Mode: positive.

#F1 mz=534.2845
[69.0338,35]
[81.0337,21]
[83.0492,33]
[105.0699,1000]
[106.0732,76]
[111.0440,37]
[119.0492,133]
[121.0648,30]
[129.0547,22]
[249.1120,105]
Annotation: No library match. Candidate ion formulas, none certain: C24H44N3O8S+ 0.16. Low-mass fragments fit 105.0699 C8H9+. Retention time: 7.5 min.

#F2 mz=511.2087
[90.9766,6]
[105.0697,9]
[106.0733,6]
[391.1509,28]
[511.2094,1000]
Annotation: Ion formula probably C30H32NaO6+. Confidence 0.63. Retention time: 7.5 min.
Peaks: 105.0697: C8H9+; 391.1509: C22H24NaO5+; 511.2094: precursor

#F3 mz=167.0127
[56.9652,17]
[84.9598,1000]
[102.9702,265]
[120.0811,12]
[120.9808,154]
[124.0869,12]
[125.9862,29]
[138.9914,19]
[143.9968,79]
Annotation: Likely inorganic or metal-containing ion. Confidence 0.80. Retention time: 7.5 min.

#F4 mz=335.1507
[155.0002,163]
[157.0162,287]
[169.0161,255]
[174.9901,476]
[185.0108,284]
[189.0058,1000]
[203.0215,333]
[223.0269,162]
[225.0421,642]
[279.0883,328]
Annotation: Reads as nickel adduct ion (NiC16H27N3O+). Confidence 0.84. Retention time: 7.5 min.

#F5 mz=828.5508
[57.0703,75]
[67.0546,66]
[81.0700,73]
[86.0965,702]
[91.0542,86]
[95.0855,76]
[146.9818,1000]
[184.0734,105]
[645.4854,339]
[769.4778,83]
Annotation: C46H80NNaO8P+; most likely C46H80NO8P as [M+Na]+. No structure assigned. Class: Glycerophospholipids. Confidence 0.83. Retention time: 7.5 min.
Peaks: 57.0703: C4H9+; 67.0546: C5H7+; 81.0700: C6H9+; 86.0965: C5H12N+; 91.0542: C7H7+; 95.0855: C7H11+; 146.9818: C2H5NaO4P+; 769.4778: C43H71NaO8P+

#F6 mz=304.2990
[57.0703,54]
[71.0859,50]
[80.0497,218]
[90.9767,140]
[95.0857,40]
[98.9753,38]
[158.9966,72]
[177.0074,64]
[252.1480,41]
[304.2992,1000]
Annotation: Likely Cetylpyridinium, CCCCCCCCCCCCCCCC[n+]1ccccc1 or a close isomer (C21H38N, [M]+). Class: Pyridines and derivatives. Confidence 0.89. Retention time: 7.5 min.
Candidates for C21H38N [M]+, with the chance of each: 38% Cetylpyridinium, CCCCCCCCCCCCCCCC[n+]1ccccc1; 62% other
Peaks: 57.0703: C4H9+; 71.0859: C5H11+; 80.0497: C5H6N+; 95.0857: C7H11+; 304.2992: precursor

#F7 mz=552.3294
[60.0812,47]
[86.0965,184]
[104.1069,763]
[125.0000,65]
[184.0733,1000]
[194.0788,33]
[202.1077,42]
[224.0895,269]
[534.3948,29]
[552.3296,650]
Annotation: Tentatively the lipid LPC 18:2;O2 (C26H50NO9P, [M+H]+). Confidence 0.90. Retention time: 7.6 min.
Peaks: 60.0812: C3H10N+; 86.0965: C5H12N+; 104.1069: C5H14NO+; 125.0000: C2H6O4P+; 184.0733: C5H15NO4P+; 202.1077: C9H16NO4+; 552.3296: precursor

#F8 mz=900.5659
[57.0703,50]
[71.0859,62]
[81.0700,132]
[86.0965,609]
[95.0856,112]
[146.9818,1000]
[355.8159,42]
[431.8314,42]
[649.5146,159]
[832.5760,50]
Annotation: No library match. Formula: undetermined. Low-mass fragments fit 95.0856 C7H11+, 86.0965 C5H12N+, 81.0700 C6H9+, 71.0859 C5H11+. Commonly read as 86.0965 (leucine or isoleucine immonium), though other structures fit. Retention time: 7.6 min.

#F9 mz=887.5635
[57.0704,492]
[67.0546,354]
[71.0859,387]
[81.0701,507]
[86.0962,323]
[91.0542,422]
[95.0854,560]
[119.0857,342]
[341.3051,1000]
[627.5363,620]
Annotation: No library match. Formula: undetermined. Low-mass fragments fit 119.0857 C9H11+, 95.0854 C7H11+, 91.0542 C7H7+, 86.0962 C5H12N+, 81.0701 C6H9+, 71.0859 C5H11+, 67.0546 C5H7+, 57.0704 C4H9+. Commonly read as 91.0542 (benzyl or tropylium), though other structures fit. Retention time: 7.6 min.

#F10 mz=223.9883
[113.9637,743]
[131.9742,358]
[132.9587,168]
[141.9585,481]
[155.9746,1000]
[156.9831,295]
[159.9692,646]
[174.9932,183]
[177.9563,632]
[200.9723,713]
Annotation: Likely inorganic or metal-containing ion. Confidence 0.80. Retention time: 7.6 min.

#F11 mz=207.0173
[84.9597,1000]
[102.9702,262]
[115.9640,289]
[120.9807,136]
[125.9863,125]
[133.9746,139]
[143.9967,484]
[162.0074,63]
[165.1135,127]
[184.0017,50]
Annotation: Likely inorganic or metal-containing ion. Confidence 0.80. Retention time: 7.6 min.

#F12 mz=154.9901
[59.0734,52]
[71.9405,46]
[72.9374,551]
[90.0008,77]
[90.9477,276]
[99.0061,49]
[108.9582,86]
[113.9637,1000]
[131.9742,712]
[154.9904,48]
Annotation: Likely inorganic or metal-containing ion. Confidence 0.80. Retention time: 7.6 min.

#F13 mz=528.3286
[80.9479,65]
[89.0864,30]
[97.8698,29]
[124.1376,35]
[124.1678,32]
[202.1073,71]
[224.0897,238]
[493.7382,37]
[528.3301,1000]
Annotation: C29H47NNaO6+; most likely C29H47NO6 as [M+Na]+. No structure assigned. Another ion of the same compound would help confirm this. Confidence 0.76. Retention time: 7.6 min.
Peaks: 202.1073: C9H16NO4+; 224.0897: C9H15NNaO4+; 528.3301: precursor

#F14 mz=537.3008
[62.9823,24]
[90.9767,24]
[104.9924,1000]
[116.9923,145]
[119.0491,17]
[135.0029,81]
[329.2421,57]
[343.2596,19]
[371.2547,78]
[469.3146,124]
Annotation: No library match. Candidate ion formulas, none certain: C26H50O7PS+ 0.08. Retention time: 7.6 min.

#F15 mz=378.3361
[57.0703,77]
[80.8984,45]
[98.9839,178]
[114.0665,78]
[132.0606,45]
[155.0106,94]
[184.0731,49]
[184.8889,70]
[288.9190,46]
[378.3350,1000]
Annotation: Ion formula probably C24H44NO2+. A better scan would help confirm this. Retention time: 7.7 min.
